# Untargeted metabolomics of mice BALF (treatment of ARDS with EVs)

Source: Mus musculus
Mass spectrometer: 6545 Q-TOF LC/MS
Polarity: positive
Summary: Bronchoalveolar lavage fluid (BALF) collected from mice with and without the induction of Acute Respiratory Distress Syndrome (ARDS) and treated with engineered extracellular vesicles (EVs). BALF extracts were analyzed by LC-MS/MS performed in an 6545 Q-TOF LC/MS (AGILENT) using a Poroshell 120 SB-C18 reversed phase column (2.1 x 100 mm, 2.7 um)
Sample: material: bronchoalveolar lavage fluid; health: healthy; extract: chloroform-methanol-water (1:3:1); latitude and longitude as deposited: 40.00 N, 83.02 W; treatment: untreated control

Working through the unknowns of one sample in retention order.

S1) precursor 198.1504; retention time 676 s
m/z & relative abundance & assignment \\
67.0548 & 44 & C5H7+ \\
69.0693 & 100 & C5H9+ \\
77.0405 & 29 &  \\
84.0799 & 30 & C5H10N+ \\
93.0673 & 26 &  \\
97.0636 & 25 &  \\
100.0764 & 50 & C5H10NO+ \\
109.1015 & 29 & C8H13+ \\
111.0801 & 39 & C7H11O+ \\
111.1155 & 33 &  \\
114.0923 & 33 & C6H12NO+ \\
135.1158 & 28 & C10H15+ \\
152.1435 & 27 & C10H18N+ \\
180.1358 & 27 &  \\
What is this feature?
C11H20NO2+; most likely C11H19NO2 as [M+H]+. No structure assigned.

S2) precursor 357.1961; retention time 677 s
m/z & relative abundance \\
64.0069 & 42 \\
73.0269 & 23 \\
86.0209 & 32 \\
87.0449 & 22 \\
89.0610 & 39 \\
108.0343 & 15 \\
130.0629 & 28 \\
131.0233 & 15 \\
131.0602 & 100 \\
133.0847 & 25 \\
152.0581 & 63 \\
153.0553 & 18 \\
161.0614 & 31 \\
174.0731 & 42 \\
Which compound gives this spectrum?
No confident formula. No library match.

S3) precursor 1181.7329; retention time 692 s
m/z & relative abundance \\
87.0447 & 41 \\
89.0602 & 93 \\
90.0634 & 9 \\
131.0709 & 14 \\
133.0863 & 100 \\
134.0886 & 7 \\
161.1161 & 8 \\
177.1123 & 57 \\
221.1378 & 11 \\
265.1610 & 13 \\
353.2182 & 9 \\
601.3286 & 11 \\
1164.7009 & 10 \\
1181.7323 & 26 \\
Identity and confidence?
Precursor loses NH3 to 1164.7009. No confident formula. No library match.

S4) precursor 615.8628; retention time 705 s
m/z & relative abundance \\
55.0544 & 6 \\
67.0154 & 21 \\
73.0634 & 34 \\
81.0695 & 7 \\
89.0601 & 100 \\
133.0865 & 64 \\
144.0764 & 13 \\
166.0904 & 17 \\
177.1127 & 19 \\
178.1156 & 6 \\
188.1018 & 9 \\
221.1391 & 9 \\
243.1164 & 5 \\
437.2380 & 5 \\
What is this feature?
No confident formula. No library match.

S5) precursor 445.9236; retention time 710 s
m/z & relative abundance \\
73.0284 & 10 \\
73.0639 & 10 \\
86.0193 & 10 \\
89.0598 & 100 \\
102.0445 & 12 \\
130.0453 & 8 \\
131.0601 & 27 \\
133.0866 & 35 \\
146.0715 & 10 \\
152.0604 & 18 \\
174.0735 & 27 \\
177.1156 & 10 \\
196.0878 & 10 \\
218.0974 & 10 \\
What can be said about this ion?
No confident formula. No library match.

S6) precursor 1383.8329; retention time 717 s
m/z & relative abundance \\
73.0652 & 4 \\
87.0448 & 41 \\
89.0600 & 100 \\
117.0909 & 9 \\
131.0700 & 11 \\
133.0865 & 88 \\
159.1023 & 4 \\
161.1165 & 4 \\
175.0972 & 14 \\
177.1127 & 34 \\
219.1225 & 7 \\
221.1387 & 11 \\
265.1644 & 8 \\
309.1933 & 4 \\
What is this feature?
No confident formula. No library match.

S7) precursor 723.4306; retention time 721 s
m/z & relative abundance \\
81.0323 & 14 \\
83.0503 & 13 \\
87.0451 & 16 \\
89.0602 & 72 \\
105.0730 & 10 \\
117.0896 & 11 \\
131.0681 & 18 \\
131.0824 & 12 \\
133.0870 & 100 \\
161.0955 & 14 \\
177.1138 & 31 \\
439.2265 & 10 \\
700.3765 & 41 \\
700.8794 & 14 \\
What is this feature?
No confident formula. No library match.

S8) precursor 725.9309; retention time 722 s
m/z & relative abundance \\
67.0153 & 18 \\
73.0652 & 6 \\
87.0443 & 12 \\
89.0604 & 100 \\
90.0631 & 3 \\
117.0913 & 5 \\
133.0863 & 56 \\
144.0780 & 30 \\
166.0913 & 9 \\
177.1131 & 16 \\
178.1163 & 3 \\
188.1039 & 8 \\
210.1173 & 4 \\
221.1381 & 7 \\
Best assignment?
No confident formula. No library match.

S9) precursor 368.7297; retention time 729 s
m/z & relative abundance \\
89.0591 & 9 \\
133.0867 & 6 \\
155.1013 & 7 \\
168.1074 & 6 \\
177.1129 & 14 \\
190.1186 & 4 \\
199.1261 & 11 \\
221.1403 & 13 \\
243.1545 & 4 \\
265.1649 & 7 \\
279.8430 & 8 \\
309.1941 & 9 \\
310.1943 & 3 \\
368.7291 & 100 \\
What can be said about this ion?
No confident formula. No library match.

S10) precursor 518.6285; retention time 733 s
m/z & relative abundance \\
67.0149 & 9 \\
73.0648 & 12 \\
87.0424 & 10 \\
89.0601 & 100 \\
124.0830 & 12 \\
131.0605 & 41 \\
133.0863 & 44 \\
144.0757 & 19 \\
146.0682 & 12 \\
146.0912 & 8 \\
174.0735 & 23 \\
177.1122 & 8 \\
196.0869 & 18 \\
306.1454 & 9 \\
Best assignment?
No confident formula. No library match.

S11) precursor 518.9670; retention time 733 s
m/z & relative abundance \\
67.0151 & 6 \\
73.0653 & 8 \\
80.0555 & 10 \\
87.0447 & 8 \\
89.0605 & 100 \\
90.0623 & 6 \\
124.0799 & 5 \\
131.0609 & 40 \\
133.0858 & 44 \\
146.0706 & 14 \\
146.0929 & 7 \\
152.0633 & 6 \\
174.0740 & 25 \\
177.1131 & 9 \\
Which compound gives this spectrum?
No confident formula. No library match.

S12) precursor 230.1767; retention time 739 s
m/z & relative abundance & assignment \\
55.0524 & 36 &  \\
81.0689 & 19 & C6H9+ \\
83.0845 & 29 & C6H11+ \\
86.0592 & 17 & C4H8NO+ \\
93.0700 & 27 & C7H9+ \\
109.1008 & 14 & C8H13+ \\
128.1055 & 15 &  \\
149.1320 & 16 & C11H17+ \\
159.1154 & 18 &  \\
166.1596 & 26 & C11H20N+ \\
184.1691 & 28 & C11H22NO+ \\
194.1563 & 100 &  \\
195.1398 & 17 &  \\
212.1634 & 50 & C12H22NO2+ \\
Best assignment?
C12H24NO3+; most likely C12H23NO3 as [M+H]+. No structure assigned.
Ranked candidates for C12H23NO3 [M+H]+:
20% 12-amino-12-oxododecanoic acid, NC(=O)CCCCCCCCCCC(=O)O (in silico)
80% other

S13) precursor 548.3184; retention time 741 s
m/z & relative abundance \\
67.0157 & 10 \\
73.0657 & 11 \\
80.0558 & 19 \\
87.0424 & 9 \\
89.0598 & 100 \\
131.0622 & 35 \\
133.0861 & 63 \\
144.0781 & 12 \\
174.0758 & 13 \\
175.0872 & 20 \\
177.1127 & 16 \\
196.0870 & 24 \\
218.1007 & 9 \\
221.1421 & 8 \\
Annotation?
No confident formula. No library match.

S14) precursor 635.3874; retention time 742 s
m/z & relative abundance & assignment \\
81.0333 & 27 & C5H5O+ \\
89.0610 & 100 & C4H9O2+ (piece *CCOCCO) \\
101.0597 & 21 & C5H9O2+ \\
131.0744 & 24 &  \\
133.0632 & 14 &  \\
133.0866 & 93 & C6H13O3+ (piece *CCOCCOCCO) \\
167.1091 & 22 &  \\
171.0805 & 15 & C12H11O+ \\
177.1111 & 23 & C8H17O4+ (piece *CCOCCOCCOCCO) \\
205.1378 & 19 &  \\
212.1350 & 15 &  \\
219.1381 & 15 & C14H19O2+ \\
363.2334 & 18 &  \\
625.1197 & 22 &  \\
Identity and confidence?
Likely HO-PEG14-OH, OCCOCCOCCOCCOCCOCCOCCOCCOCCOCCOCCOCCOCCOCCO (C28H58O15, [M+H]+).
Ranked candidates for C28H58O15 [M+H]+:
83% HO-PEG14-OH, OCCOCCOCCOCCOCCOCCOCCOCCOCCOCCOCCOCCOCCOCCO
17% other

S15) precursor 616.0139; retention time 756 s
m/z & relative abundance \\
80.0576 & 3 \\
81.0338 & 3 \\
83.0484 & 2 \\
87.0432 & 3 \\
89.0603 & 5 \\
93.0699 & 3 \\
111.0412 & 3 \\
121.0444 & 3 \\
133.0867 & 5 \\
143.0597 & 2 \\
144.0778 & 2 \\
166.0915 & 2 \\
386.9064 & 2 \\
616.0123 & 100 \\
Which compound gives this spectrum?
No confident formula. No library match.

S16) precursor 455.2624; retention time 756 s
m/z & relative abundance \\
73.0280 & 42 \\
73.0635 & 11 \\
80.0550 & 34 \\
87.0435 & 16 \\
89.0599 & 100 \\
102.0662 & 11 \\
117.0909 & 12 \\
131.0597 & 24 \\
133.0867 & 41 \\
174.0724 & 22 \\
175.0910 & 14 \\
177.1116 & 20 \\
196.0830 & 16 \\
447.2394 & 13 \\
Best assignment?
No confident formula. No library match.

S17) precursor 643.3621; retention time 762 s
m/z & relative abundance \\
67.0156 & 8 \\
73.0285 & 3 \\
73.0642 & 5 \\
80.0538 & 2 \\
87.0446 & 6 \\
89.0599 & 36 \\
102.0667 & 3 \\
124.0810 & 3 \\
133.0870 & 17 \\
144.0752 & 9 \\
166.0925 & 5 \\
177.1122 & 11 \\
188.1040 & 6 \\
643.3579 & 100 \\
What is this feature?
No confident formula. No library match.

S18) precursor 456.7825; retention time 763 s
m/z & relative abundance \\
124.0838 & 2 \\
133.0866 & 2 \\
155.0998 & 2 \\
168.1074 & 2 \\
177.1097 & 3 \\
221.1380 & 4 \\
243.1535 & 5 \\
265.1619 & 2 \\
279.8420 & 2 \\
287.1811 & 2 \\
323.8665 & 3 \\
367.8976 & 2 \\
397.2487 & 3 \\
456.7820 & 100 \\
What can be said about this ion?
No confident formula. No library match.

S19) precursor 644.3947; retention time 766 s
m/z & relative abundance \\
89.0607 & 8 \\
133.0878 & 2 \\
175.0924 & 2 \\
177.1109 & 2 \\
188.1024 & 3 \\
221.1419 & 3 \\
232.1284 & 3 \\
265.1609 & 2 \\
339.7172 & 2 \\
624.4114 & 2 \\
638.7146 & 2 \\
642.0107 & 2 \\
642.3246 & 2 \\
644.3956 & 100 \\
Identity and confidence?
No confident formula. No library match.

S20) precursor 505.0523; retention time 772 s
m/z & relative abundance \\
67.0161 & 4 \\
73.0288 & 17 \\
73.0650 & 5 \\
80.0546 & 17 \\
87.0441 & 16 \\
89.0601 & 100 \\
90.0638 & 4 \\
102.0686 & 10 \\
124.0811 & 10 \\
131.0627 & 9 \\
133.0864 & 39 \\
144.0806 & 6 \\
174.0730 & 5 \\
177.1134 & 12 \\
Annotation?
No confident formula. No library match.

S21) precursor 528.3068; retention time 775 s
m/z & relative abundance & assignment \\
67.0160 & 19 &  \\
73.0286 & 24 & C3H5O2+ \\
73.0644 & 12 & C4H9O+ \\
80.0544 & 16 &  \\
87.0425 & 8 &  \\
89.0602 & 100 &  \\
90.0639 & 8 &  \\
133.0864 & 67 &  \\
144.0771 & 14 &  \\
146.0932 & 7 &  \\
177.1125 & 31 &  \\
210.1127 & 7 & C11H16NO3+ \\
221.1391 & 11 &  \\
528.2991 & 12 &  \\
Identity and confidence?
Tentative composition C27H47NO7P+. This spectrum alone may not be enough to confirm it.

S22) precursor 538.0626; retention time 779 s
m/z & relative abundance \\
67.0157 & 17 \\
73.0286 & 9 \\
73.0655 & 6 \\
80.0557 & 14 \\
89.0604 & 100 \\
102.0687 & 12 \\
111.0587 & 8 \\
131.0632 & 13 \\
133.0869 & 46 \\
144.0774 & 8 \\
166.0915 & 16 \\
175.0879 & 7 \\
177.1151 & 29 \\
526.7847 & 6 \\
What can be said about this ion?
No confident formula. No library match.

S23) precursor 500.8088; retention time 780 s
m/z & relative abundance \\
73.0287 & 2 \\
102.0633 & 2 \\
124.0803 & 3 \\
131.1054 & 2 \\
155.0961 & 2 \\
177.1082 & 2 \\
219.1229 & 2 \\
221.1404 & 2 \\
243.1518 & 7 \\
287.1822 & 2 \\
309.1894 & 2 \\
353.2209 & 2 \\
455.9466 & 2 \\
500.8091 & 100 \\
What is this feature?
No confident formula. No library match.

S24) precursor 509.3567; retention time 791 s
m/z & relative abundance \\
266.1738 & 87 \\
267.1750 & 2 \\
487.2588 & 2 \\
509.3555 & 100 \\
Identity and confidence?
Tentative composition C26H50N2NaO6+. Another ion of the same compound would help confirm this.

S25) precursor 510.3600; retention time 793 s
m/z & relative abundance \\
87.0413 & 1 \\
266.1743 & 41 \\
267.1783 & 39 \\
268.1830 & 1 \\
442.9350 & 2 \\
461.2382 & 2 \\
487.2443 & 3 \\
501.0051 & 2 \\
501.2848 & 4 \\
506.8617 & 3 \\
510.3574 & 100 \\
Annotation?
Tentative formulas, best first: C29H52NO4S+ 0.10. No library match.

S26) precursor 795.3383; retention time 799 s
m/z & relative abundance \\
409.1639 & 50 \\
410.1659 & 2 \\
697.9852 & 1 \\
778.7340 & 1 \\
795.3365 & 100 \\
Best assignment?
C44H52NaO12+; most likely C22H26O6 as [2M+Na]+. No structure assigned. Another ion of the same compound would help confirm this.

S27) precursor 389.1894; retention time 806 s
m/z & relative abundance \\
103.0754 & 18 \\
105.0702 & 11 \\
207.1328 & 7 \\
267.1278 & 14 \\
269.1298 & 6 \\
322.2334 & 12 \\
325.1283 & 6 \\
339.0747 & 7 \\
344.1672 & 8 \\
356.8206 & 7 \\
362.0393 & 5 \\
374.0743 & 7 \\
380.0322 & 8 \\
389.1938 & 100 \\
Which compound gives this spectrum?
Precursor loses CH3NO to 344.1672. No confident formula. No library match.

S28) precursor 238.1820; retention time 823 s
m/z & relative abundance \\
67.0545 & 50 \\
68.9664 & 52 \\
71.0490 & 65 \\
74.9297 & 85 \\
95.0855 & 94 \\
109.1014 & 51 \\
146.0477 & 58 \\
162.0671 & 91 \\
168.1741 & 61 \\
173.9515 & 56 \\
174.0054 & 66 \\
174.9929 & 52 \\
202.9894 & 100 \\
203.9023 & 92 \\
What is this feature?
No confident formula. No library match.

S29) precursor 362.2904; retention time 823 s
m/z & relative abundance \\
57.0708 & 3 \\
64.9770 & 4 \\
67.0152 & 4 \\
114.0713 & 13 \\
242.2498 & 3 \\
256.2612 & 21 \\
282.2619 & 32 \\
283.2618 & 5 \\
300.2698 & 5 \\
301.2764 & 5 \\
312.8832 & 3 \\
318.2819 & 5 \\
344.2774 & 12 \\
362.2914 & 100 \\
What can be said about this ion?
Precursor loses H2O to 344.2774. No confident formula. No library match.
